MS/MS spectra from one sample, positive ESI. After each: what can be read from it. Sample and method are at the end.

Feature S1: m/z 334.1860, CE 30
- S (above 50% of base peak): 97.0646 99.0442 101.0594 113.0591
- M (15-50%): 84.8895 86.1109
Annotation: Tentative composition C15H28NO7+. It comes off at 18.5 min.
Fragment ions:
- 97.0646 = C6H9O+
- 99.0442 = C5H7O2+
- 101.0594 = C5H9O2+
- 113.0591 = C6H9O2+

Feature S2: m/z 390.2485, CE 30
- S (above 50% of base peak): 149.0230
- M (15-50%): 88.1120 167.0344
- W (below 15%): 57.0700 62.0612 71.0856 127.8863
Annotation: Tentative composition C19H36NO7+. This ion alone may not settle the call. It comes off at 18.5 min.
Fragment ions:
- 57.0700 = C4H9+
- 71.0856 = C5H11+
- 88.1120 = C5H14N+
- 149.0230 = C8H5O3+
- 167.0344 = C8H7O4+

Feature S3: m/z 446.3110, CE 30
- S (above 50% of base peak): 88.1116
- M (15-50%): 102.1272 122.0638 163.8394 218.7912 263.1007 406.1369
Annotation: Tentative formulas, best first: C23H44NO7+, score 0.55. If C23H44NO7+: peaks explained: 102.1272 C6H16N+, 88.1116 C5H14N+. The spectrum may be mixed. It comes off at 18.5 min.

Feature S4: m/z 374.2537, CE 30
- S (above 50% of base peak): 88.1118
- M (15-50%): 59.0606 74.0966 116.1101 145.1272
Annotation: Tentative composition C19H36NO6+. This scan alone may not settle the call. The spectrum may be mixed. It comes off at 18.5 min.
Fragment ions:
- 74.0966 = C4H12N+
- 88.1118 = C5H14N+

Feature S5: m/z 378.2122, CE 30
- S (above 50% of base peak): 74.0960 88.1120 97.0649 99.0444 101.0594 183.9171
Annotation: The ion is C17H32NO8+. This scan alone may not settle the call. It comes off at 18.5 min.
Fragment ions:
- 97.0649 = C6H9O+
- 99.0444 = C5H7O2+
- 101.0594 = C5H9O2+

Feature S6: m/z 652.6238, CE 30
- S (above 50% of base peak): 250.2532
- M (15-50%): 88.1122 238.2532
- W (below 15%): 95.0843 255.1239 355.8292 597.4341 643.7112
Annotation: A weak lead: Cer 41:1;O3, C41H81NO4, [M+H]+. It comes off at 18.5 min.
Fragment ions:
- 88.1122 = C5H14N+
- 95.0843 = C7H11+
- 238.2532 = C16H32N+
- 250.2532 = C17H32N+

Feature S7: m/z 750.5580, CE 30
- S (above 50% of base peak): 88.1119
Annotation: Low-mass fragments fit 88.1119 C5H14N+. Tentative formulas, best first: C40H82NO7P2+, score 0.22. It comes off at 18.5 min.

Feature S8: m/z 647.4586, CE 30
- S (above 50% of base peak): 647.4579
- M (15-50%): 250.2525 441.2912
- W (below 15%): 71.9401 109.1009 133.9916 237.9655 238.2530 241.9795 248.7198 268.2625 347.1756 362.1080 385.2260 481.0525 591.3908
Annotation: Tentative composition C42H64O3P+. This scan alone may not settle the call. It comes off at 18.5 min.

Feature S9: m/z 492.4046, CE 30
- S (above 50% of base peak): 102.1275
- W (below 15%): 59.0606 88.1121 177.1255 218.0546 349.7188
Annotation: Tentative composition C30H54NO4+. It comes off at 18.5 min.
Fragment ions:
- 88.1121 = C5H14N+
- 102.1275 = C6H16N+

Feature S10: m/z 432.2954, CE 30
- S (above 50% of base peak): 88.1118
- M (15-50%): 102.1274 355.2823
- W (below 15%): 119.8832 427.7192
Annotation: Tentative composition C22H42NO7+. The spectrum may be mixed. It comes off at 18.5 min.
Chance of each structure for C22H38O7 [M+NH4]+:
- Ascorbyl palmitate, CCCCCCCCCCCCCCCC(=O)OCC(O)C1OC(=O)C(O)=C1O: 0.30
- not listed: 0.70
Fragment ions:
- 88.1118 = C5H14N+
- 102.1274 = C6H16N+

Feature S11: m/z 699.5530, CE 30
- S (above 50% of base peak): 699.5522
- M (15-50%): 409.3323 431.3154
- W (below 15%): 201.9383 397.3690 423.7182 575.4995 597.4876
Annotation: Tentative composition C42H76NaO6+. It comes off at 18.5 min.

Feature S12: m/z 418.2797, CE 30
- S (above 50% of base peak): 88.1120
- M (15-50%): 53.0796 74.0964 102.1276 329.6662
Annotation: Tentative composition C21H40NO7+. The spectrum may be mixed. It comes off at 18.5 min.
Fragment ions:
- 74.0964 = C4H12N+
- 88.1120 = C5H14N+
- 102.1276 = C6H16N+

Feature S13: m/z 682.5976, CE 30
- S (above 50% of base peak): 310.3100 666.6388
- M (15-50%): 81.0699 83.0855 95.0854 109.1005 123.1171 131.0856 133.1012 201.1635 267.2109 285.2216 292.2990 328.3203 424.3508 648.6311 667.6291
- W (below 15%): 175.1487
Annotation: Tentative composition C41H80NO6+. It comes off at 18.5 min.
Fragment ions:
- 81.0699 = C6H9+
- 83.0855 = C6H11+
- 95.0854 = C7H11+
- 109.1005 = C8H13+
- 123.1171 = C9H15+
- 131.0856 = C10H11+
- 133.1012 = C10H13+
- 175.1487 = C13H19+
- 201.1635 = C15H21+
- 267.2109 = C20H27+
- 285.2216 = C20H29O+
- 292.2990 = C20H38N+
- 310.3100 = C20H40NO+
- 328.3203 = C20H42NO2+

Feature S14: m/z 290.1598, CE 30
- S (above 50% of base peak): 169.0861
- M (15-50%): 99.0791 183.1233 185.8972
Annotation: The ion is C13H24NO6+. This scan alone may not settle the call. The spectrum may be mixed. It comes off at 18.5 min.

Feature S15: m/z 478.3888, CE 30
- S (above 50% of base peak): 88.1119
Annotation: Tentative composition C29H52NO4+. Likely class: Steroids and steroid derivatives. It comes off at 18.6 min.
Fragment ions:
- 88.1119 = C5H14N+

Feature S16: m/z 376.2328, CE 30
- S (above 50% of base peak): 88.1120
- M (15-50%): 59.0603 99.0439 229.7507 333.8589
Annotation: Tentative composition C18H34NO7+. This scan alone may not settle the call. It comes off at 18.6 min.
Fragment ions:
- 88.1120 = C5H14N+
- 99.0439 = C5H7O2+

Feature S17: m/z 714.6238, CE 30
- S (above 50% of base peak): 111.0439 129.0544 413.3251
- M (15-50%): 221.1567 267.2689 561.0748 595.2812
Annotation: Tentative composition C42H84NO7+. It comes off at 18.6 min.
Chance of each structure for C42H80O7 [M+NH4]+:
- CCCCCCCCCCCCCCCCCC(=O)OC(CO)C1OCC(O)C1OC(=O)CCCCCCCCCCCCCCCCC: 0.13
- not listed: 0.87
Fragment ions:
- 111.0439 = C6H7O2+
- 129.0544 = C6H9O3+
- 413.3251 = C24H45O5+

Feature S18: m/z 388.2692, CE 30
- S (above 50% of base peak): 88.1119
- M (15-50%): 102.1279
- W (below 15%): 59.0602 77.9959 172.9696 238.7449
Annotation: Tentative composition C20H38NO6+. This scan alone may not settle the call. The spectrum may be mixed. It comes off at 18.6 min.
Fragment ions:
- 88.1119 = C5H14N+
- 102.1279 = C6H16N+

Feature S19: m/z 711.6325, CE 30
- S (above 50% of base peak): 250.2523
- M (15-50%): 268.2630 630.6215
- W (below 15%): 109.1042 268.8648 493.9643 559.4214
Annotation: Tentative composition C43H84NO6+. The selected precursor is its M+1 isotope peak. The spectrum may be mixed. It comes off at 18.6 min.

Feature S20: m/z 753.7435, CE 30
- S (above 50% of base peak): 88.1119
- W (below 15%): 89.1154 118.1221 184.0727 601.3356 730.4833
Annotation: Low-mass fragments fit 118.1221 C6H16NO+, 88.1119 C5H14N+. Tentative formulas, best first: C47H97N2O4+, score 0.34. It comes off at 18.6 min.

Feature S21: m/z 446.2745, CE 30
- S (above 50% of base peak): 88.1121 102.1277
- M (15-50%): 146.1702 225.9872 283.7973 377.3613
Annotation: Low-mass fragments fit 102.1277 C6H16N+, 88.1121 C5H14N+. The spectrum may be mixed. It comes off at 18.6 min.

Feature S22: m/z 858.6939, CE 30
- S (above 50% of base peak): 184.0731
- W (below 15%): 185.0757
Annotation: C49H97NO8P+; most likely C49H96NO8P as [M+H]+. No structure assigned. Likely class: Glycerophospholipids. It comes off at 18.6 min.
Fragment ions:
- 184.0731 = C5H15NO4P+

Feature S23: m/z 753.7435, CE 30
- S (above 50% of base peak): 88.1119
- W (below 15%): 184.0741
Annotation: Low-mass fragments fit 88.1119 C5H14N+. Tentative formulas, best first: C47H97N2O4+, score 0.34. It comes off at 18.6 min.

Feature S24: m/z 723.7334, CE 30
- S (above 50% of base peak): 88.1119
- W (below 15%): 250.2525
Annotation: Tentative formulas, best first: C46H95N2O3+, score 0.75. The first would be C46H94N2O3 as [M+H]+. If C46H95N2O3+: fragment formulas: 250.2525 C17H32N+, 88.1119 C5H14N+. The spectrum may be mixed. It comes off at 18.6 min.

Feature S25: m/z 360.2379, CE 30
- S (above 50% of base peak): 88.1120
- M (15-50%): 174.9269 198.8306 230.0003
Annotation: Tentative composition C18H34NO6+. Some main peaks are unassigned, so the spectrum may be mixed. It comes off at 18.6 min.

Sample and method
Organism: Caenorhabditis elegans
Acquired on: Thermo Orbitrap ID-X Tribrid
Medium: NGM plates with OP50, 51 mM NaCl
Genotype: wild type
Method: positive mode lipidomics, C18
Material: whole worms (day 1 adults)
Time: day 1 adult
Sample: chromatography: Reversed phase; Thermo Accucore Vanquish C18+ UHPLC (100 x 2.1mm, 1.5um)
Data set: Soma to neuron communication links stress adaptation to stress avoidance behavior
